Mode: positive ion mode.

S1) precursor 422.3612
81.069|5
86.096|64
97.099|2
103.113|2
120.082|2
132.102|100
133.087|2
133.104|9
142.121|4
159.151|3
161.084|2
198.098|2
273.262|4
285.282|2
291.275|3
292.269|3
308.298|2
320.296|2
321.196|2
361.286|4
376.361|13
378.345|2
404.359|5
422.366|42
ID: Ion formula probably C26H48NO3+. A better scan would help confirm this. Estimated probability 0.85. Retention time: 469 s.
Annotated peaks: 86.096: C5H12N+ | 132.102: C6H14NO2+ | 422.366: precursor

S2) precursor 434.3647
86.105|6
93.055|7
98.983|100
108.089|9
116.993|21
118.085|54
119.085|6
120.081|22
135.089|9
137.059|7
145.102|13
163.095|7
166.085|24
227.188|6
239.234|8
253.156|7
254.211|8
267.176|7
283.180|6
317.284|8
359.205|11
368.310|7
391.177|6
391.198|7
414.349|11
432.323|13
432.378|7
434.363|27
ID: Fragments with one fitting formula: 145.102 C11H13+, 119.085 C9H11+, 118.085 C5H12NO2+. Retention time: 476 s.

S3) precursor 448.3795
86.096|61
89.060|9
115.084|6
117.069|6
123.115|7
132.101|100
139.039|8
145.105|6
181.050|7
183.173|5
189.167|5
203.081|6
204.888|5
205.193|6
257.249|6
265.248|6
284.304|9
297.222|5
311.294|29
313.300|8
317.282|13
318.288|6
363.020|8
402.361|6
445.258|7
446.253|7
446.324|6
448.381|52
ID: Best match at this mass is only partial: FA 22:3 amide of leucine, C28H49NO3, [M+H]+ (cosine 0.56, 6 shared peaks). Candidate ion formulas, none certain: C28H50NO3+ 0.68. Top candidate: [M+H]+ of C28H49NO3. Assuming C28H50NO3+: fragment formulas: 311.294 C20H39O2+, 139.039 C7H7O3+, 132.101 C6H14NO2+, 117.069 C9H9+, 86.096 C5H12N+. Retention time: 484 s.

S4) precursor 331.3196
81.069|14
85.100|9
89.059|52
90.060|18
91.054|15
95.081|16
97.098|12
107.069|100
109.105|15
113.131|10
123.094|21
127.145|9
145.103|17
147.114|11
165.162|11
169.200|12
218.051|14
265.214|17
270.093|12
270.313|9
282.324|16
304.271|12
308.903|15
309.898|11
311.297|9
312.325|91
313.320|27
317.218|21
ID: Ion formula probably C20H43O3+. A better scan would help confirm this. Retention time: 484 s.

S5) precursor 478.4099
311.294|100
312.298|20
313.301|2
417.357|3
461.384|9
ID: Composition C26H56NO6+; not identified further. Some main peaks are unassigned, so the spectrum may be mixed. Retention time: 495 s.

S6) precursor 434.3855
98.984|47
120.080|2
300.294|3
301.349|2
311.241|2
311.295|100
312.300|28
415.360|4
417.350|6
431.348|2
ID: Composition C24H52NO5+; not identified further. Some main peaks are unassigned, so the spectrum may be mixed. Retention time: 496 s.

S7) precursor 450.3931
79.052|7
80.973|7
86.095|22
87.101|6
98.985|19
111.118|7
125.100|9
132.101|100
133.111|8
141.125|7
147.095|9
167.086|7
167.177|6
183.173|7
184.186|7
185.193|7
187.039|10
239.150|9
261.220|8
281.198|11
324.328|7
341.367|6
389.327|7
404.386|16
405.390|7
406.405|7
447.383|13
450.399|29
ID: Ion formula probably C28H52NO3+. Retention time: 497 s.

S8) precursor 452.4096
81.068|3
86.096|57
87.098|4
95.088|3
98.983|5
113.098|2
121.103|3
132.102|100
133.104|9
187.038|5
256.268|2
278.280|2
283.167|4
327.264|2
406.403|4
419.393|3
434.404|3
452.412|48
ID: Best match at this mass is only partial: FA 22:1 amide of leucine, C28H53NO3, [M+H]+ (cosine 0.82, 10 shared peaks). Candidate ion formulas, none certain: C28H54NO3+ 0.94. Top candidate: [M+H]+ of C28H53NO3. Assuming C28H54NO3+: peaks explained: 406.403 C27H52NO+, 132.102 C6H14NO2+, 86.096 C5H12N+. Retention time: 519 s.

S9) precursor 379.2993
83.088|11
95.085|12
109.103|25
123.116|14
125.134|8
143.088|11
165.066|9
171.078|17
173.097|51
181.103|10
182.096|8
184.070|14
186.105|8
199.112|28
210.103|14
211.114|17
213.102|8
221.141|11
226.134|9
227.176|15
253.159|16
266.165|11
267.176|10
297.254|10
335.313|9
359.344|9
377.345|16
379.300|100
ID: Fragments with one fitting formula: 123.116 C9H15+, 95.085 C7H11+. Retention time: 530 s.

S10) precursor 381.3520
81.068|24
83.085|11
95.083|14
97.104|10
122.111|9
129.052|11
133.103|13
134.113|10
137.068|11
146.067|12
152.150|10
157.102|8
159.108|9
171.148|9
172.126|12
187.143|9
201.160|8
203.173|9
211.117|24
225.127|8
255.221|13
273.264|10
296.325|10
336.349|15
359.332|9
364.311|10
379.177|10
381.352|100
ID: Composition C28H45+; not identified further. This ion alone may not settle the call. Some main peaks are unassigned, so the spectrum may be mixed. Retention time: 531 s.

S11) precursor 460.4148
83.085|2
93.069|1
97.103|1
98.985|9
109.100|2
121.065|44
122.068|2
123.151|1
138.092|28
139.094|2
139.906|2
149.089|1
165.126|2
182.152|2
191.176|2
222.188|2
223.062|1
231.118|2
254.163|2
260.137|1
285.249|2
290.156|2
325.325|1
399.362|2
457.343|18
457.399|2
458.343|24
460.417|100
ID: Composition C30H54NO2+; not identified further. Retention time: 535 s.

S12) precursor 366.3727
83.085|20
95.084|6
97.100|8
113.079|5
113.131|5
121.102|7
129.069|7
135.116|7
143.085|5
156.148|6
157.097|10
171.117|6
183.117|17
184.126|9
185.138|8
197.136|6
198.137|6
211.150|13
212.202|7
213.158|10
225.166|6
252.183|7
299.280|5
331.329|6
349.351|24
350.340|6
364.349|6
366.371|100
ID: Ion formula probably C24H48NO+. Retention time: 540 s.

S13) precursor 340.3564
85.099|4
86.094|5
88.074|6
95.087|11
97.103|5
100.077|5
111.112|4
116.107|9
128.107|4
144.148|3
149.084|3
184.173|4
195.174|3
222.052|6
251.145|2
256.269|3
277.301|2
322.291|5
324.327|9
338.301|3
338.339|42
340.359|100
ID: Ion formula probably C22H46NO+. A better scan would help confirm this. Retention time: 540 s.

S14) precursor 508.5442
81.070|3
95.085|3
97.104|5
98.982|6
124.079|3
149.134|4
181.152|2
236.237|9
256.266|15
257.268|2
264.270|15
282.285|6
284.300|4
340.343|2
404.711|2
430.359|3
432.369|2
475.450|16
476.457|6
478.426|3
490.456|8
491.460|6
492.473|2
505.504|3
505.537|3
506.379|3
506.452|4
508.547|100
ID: Ion formula probably C34H70NO+. A better scan would help confirm this. Retention time: 542 s.

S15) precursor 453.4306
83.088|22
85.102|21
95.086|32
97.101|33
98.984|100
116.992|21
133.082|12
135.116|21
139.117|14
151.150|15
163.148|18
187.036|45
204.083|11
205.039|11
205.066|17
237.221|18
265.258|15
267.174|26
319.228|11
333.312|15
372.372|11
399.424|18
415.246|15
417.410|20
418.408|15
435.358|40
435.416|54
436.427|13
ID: Neutral losses: 2 H2O to 417.410. Fragments with one fitting formula: 163.148 C12H19+, 135.116 C10H15+, 97.101 C7H13+, 95.086 C7H11+, 85.102 C6H13+. Retention time: 543 s.

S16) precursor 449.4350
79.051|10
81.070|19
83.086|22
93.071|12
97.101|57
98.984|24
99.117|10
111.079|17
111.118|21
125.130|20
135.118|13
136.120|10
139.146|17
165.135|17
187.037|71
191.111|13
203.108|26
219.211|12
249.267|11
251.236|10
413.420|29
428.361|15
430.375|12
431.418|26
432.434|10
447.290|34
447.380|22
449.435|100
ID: Ion formula probably C30H57O2+. This ion alone may not settle the call. Retention time: 558 s.

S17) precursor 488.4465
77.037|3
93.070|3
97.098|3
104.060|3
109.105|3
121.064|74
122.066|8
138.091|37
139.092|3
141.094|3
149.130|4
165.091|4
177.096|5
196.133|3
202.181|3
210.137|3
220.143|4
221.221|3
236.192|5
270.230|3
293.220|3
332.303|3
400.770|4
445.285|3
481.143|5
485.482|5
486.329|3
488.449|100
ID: Candidate ion formulas, none certain: C32H58NO2+ 0.34. Fragments with one fitting formula: 138.091 C8H12NO+. Retention time: 566 s.

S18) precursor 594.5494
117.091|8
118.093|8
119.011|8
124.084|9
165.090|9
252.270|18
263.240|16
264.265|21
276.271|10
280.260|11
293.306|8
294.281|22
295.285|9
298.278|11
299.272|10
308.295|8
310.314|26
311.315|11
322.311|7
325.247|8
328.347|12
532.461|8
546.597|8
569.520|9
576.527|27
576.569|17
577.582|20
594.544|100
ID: Fragments with one fitting formula: 117.091 C6H13O2+. Retention time: 566 s.

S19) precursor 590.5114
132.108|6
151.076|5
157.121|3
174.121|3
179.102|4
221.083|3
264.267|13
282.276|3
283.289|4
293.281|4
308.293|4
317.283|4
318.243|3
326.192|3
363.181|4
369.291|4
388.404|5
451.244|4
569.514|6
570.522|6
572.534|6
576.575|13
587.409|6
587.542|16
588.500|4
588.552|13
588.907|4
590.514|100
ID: Composition C35H69NNaO4+; not identified further. This ion alone may not settle the call. Retention time: 571 s.

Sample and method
Sample origin: Homo sapiens
MS platform: maXis impact HD
Preparation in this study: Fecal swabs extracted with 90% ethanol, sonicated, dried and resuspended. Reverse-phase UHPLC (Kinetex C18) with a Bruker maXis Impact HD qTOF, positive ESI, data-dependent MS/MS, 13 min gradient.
Material: stool (fecal swab)
Method: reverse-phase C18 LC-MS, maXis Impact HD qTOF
Extract: 90% ethanol-water
Study: American Gut Phase 1 - Metabolomics
MassIVE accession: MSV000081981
